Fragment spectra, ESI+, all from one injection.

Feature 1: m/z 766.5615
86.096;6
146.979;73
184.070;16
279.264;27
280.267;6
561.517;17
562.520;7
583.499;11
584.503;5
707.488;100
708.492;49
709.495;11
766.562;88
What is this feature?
Mass differences fit C3H9N to 707.488. Low-mass fragments fit 86.096 C5H12N+. RT 8.9 min.

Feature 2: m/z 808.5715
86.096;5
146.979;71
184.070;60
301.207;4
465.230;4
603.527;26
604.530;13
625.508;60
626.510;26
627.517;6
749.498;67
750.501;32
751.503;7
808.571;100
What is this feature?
Mass differences fit C3H9N to 749.498. Low-mass fragments fit 86.096 C5H12N+. RT 8.9 min.

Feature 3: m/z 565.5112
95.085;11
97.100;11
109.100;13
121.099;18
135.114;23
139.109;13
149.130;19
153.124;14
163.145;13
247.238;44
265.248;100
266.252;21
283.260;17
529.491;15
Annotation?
Mass differences fit 2 H2O to 529.491. RT 9.0 min.

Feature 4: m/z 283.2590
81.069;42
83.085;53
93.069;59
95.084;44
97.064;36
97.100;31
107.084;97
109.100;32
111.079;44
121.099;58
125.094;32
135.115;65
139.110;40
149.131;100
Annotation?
Low-mass fragments fit 83.085 C6H11+, 81.069 C6H9+. RT 9.0 min.

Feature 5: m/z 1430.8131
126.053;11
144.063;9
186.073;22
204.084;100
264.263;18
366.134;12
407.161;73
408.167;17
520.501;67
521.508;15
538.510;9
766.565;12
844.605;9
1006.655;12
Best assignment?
Tentative composition C71H120N3O26+. RT 9.3 min.

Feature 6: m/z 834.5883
86.096;3 (C5H12N+)
146.979;54 (C3HNO6+•)
164.990;3
184.070;3
491.246;3 (C23H39O11+)
629.543;21
630.547;8
651.525;63
652.528;29
653.531;6
775.515;63 (C41H75O13+)
776.521;31
777.521;8
834.589;100
Annotation?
Ion C44H84NO13+, likely [M+H]+ of C44H83NO13; structure open. This scan alone may not settle the call. Confidence 0.75. RT 9.5 min.

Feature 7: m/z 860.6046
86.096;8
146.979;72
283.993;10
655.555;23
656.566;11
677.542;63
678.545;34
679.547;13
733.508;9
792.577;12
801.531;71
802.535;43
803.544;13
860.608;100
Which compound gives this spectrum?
Mass differences fit C3H9N to 801.531. Low-mass fragments fit 86.096 C5H12N+. RT 10.1 min.

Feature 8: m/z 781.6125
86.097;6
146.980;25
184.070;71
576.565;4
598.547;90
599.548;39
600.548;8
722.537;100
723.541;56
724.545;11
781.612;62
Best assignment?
Mass differences fit C3H9N to 722.537. Low-mass fragments fit 86.097 C5H12N+. RT 10.3 min.

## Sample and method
Source given for the study: food metagenome
MS platform: maXis
Study design: Food and beverage samples (tea, coffee, tomato, meat, milk and yogurt) were profiled by untargeted LC-MS/MS as part of a FoodOmics class project. The design is mainly a survey of food types, with some time-course tomato samples.
Sample: method: C18 reversed-phase UHPLC, maXis Impact, positive mode; extract: ethanol; material: turkey
Dataset: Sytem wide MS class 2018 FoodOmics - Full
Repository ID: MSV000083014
